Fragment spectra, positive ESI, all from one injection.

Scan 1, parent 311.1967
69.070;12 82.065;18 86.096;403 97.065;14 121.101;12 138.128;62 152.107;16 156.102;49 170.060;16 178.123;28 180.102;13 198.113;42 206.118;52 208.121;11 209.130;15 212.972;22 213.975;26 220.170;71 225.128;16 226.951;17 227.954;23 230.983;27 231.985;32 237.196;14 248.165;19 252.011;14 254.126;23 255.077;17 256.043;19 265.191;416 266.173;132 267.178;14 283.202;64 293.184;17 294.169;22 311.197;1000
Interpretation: Likely formula C16H26N2O4 ([M+H]+, ion C16H27N2O4+). RT = 268 s.
Peaks:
- 82.065: C5H8N+
- 86.096: C5H12N+
- 138.128: C9H16N+ (C7H11NO4 lost)
- 156.102: C8H14NO2+ (C8H13NO2 lost)
- 178.123: C11H16NO+ (C5H11NO3 lost)
- 198.113: C10H16NO3+ (C6H11NO lost)
- 206.118: C12H16NO2+ (C4H11NO2 lost)
- 220.170: C14H22NO+ (C2H5NO3 lost)
- 248.165: C15H22NO2+ (CH5NO2 lost)
- 265.191: C15H25N2O2+ (CH2O2 lost)
- 283.202: C15H27N2O3+ (CO lost)
- 311.197: precursor

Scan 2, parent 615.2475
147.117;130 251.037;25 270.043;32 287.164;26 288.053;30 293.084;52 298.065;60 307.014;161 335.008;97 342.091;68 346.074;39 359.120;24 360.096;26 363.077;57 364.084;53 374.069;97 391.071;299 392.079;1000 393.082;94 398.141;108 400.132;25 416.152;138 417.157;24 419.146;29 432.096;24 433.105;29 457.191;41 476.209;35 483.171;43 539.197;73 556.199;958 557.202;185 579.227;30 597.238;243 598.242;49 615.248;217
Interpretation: Neutral losses: H2O to 597.238. By mass alone: 147.117 C11H15+. RT = 268 s

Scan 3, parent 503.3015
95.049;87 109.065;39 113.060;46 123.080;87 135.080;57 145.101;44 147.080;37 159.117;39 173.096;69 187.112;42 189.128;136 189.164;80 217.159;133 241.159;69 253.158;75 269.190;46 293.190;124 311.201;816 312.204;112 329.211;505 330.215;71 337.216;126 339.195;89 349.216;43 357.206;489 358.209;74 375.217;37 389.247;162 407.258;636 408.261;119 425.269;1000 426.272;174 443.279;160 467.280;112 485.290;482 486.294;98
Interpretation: Neutral losses: H2O to 485.290, 2 H2O to 467.280. Tentative formulas, best first: C29H43O7+, score 0.77; C30H39N4O3+, score 0.20. Assuming C29H43O7+: peaks explained: 485.290 C29H41O6+, 467.280 C29H39O5+, 443.279 C27H39O5+, 425.269 C27H37O4+, 407.258 C27H35O3+, 389.247 C27H33O2+, 357.206 C22H29O4+, 339.195 C22H27O3+, 337.216 C23H29O2+, 329.211 C21H29O3+, 311.201 C21H27O2+, 293.190 C21H25O+, 269.190 C19H25O+, 253.158 C18H21O+, 241.159 C17H21O+, 217.159 C15H21O+, 189.164 C14H21+, 189.128 C13H17O+, 187.112 C13H15O+, 173.096 C12H13O+, 145.101 C11H13+, 135.080 C9H11O+, 123.080 C8H11O+, 113.060 C6H9O2+, 95.049 C6H7O+. RT = 269 s

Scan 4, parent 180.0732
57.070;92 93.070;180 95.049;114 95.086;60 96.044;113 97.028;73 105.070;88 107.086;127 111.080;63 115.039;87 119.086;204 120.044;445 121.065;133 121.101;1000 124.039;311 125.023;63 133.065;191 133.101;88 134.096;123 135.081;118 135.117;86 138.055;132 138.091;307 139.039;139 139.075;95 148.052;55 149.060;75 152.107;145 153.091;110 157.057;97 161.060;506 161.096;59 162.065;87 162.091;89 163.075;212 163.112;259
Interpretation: By mass alone: 134.096 C9H12N+, 119.086 C9H11+, 107.086 C8H11+, 105.070 C8H9+, 97.028 C5H5O2+, 96.044 C5H6NO+, 57.070 C4H9+. RT = 270 s

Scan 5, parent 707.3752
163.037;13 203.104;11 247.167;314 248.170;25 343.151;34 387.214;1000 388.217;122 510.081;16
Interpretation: Tentative formulas, best first: C39H56NaO10+, score 0.12. RT = 271 s

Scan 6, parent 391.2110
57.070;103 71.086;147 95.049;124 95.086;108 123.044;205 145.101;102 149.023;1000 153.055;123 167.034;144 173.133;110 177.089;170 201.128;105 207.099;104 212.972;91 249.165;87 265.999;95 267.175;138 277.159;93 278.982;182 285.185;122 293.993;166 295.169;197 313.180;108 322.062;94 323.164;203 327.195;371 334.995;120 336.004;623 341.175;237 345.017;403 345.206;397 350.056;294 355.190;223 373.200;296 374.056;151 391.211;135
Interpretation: Likely formula C22H30O6 ([M+H]+, ion C22H31O6+). RT = 271 s.
Peaks:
- 57.070: C4H9+
- 71.086: C5H11+
- 95.049: C6H7O+
- 95.086: C7H11+
- 123.044: C7H7O2+
- 145.101: C11H13+
- 149.023: C8H5O3+
- 153.055: C8H9O3+
- 167.034: C8H7O4+
- 173.133: C13H17+
- 201.128: C14H17O+ (C8H14O5 lost)
- 267.175: C19H23O+ (C3H8O5 lost)
- 277.159: C20H21O+ (C2H10O5 lost)
- 285.185: C19H25O2+ (C3H6O4 lost)
- 295.169: C20H23O2+ (C2H8O4 lost)
- 313.180: C20H25O3+ (C2H6O3 lost)
- 323.164: C21H23O3+ (CH8O3 lost)
- 327.195: C21H27O3+ (CH2O2 + H2O lost)
- 341.175: C21H25O4+ (CH6O2 lost)
- 345.206: C21H29O4+ (CH2O2 lost)
- 355.190: C22H27O4+ (2 H2O lost)
- 373.200: C22H29O5+ (H2O lost)
- 391.211: precursor

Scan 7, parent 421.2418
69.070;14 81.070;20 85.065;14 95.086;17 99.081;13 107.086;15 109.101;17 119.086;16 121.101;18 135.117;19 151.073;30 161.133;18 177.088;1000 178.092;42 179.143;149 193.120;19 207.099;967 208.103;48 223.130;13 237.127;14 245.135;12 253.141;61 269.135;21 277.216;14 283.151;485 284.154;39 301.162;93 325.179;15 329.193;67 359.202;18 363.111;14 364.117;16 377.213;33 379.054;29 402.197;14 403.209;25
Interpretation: Likely COCOCN(COC)c1nc(N(COC)COC)nc(N(COC)COC)n1 (C16H32N6O7, [M+H]+). Class: Organonitrogen compounds. RT = 272 s.
Ranked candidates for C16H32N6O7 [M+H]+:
- COCOCN(COC)c1nc(N(COC)COC)nc(N(COC)COC)n1, p=75%
- other, p=25%
Peaks:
- 177.088: C7H9N6+
- 179.143: C12H19O+
- 207.099: C8H11N6O+
- 253.141: C9H21N2O6+ (C7H12N4O lost)
- 301.162: C11H21N6O4+ (C5H12O3 lost)
- 329.193: C13H25N6O4+ (C3H8O3 lost)

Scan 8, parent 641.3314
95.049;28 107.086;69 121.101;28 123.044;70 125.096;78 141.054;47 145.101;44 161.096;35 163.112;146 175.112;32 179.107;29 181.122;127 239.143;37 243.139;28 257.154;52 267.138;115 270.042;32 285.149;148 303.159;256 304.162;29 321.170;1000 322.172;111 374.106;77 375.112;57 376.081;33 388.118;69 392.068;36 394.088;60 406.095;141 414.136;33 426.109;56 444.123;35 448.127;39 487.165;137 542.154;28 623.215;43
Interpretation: Ion formula C36H49O10+; adduct and structure open. A better scan would help confirm this. RT = 272 s.
Peaks:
- 107.086: C8H11+
- 123.044: C7H7O2+
- 125.096: C8H13O+
- 141.054: C7H9O3+
- 145.101: C11H13+
- 163.112: C11H15O+
- 181.122: C11H17O2+
- 257.154: C17H21O2+
- 267.138: C18H19O2+
- 285.149: C18H21O3+
- 303.159: C18H23O4+
- 321.170: C18H25O5+

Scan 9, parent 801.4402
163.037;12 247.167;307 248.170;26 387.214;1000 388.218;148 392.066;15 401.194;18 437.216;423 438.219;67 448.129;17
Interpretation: Ion formula probably C42H66NaO13+. This ion alone may not settle the call. RT = 275 s.
Peaks:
- 247.167: C14H24NaO2+
- 387.214: C21H32NaO5+

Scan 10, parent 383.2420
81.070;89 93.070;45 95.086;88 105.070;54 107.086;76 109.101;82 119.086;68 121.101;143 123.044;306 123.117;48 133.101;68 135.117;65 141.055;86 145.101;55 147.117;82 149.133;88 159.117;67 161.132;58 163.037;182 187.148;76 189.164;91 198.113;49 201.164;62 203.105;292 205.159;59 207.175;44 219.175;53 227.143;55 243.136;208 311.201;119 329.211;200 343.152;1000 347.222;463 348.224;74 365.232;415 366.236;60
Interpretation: Likely formula C21H34O6 ([M+H]+, ion C21H35O6+). RT = 276 s

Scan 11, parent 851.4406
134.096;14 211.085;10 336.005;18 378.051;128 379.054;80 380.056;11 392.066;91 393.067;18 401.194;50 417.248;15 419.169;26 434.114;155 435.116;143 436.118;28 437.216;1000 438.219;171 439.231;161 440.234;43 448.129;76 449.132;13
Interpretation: Tentatively Tentoxin, CC(C)CC1NC(=O)C(C)N(C)C(=O)CNC(=O)C(=Cc2ccccc2)N(C)C1=O or a related isomer (C22H30N4O4, [2M+Na]+). This ion alone may not settle the call. RT = 276 s

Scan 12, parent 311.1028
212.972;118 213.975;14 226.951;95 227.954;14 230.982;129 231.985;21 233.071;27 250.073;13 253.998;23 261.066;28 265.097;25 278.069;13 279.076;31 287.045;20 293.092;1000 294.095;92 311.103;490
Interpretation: Likely formula C17H14N2O4 ([M+H]+, ion C17H15N2O4+). RT = 277 s.
Ranked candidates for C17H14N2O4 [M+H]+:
- COc1cc(C=Cc2nc3c(C(=O)O)cccc3[nH]2)ccc1O, p=41%
- other, p=59%
Peaks:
- 293.092: C17H13N2O3+ (H2O lost)
- 311.103: precursor

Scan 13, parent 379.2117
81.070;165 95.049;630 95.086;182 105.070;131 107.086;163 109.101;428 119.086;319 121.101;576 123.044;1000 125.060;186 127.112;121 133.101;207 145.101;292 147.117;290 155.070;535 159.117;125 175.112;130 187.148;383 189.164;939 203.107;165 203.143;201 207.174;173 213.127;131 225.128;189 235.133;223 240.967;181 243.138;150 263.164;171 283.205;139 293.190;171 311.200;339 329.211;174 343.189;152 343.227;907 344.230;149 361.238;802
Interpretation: Likely formula C21H30O6 ([M+H]+, ion C21H31O6+). RT = 277 s.
Peaks:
- 81.070: C6H9+
- 95.049: C6H7O+
- 95.086: C7H11+
- 105.070: C8H9+
- 107.086: C8H11+
- 109.101: C8H13+
- 119.086: C9H11+
- 121.101: C9H13+
- 123.044: C7H7O2+
- 125.060: C7H9O2+
- 127.112: C8H15O+
- 133.101: C10H13+
- 145.101: C11H13+
- 147.117: C11H15+
- 155.070: C8H11O3+
- 159.117: C12H15+
- 175.112: C12H15O+
- 187.148: C14H19+ (C7H12O6 lost)
- 189.164: C14H21+ (C7H10O6 lost)
- 203.107: C13H15O2+ (C8H16O4 lost)
- 203.143: C14H19O+ (C7H12O5 lost)
- 207.174: C14H23O+ (C7H8O5 lost)
- 213.127: C15H17O+ (C6H14O5 lost)
- 235.133: C14H19O3+ (C7H12O3 lost)
- 243.138: C16H19O2+ (C5H12O4 lost)
- 263.164: C16H23O3+ (C5H8O3 lost)
- 283.205: C20H27O+ (CH4O5 lost)

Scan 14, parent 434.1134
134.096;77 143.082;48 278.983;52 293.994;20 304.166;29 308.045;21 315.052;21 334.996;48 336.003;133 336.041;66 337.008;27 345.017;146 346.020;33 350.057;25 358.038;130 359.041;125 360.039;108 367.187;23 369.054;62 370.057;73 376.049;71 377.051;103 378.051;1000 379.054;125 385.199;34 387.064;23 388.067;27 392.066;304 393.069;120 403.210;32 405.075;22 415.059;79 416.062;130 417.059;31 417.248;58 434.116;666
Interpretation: Neutral losses: C3H6 to 392.066, C4H8 to 378.051. By mass alone: 134.096 C9H12N+. RT = 277 s

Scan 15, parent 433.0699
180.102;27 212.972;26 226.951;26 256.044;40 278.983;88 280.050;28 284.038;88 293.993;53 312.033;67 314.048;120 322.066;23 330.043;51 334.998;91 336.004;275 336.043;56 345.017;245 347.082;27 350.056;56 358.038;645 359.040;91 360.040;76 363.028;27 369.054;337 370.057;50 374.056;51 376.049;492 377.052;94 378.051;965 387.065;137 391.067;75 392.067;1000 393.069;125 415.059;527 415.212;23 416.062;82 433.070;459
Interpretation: Likely formula C19H16N2O8S ([M+H]+, ion C19H17N2O8S+). A better scan would help confirm this. RT = 278 s.
Peaks:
- 256.044: C14H10NO2S+ (C5H7NO6 lost)
- 284.038: C15H10NO3S+ (C4H7NO5 lost)
- 312.033: C16H10NO4S+ (C3H7NO4 lost)
- 314.048: C16H12NO4S+ (C3H5NO4 lost)
- 330.043: C16H12NO5S+ (C3H5NO3 lost)
- 336.004: C13H8N2O7S+•
- 345.017: C15H9N2O6S+ (C4H8O2 lost)
- 358.038: C17H12NO6S+ (C2H5NO2 lost)
- 369.054: C18H13N2O5S+ (CH2O2 + H2O lost)
- 376.049: C17H14NO7S+ (C2H3NO lost)
- 378.051: C16H14N2O7S+•
- 387.065: C18H15N2O6S+ (CH2O2 lost)
- 392.067: C17H16N2O7S+•
- 415.059: C19H15N2O7S+ (H2O lost)
- 433.070: precursor

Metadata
Organism: Alternaria
Acquired on: Q Exactive
Preparation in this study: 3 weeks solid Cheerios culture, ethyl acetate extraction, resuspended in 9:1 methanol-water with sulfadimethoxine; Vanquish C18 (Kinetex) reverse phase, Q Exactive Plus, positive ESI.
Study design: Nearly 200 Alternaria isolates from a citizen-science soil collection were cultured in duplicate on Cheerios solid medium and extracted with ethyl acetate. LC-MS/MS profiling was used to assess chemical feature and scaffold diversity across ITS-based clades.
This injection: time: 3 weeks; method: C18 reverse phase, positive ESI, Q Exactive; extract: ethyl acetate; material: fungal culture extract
Title: Chemical and Genetic Fungal Diversity
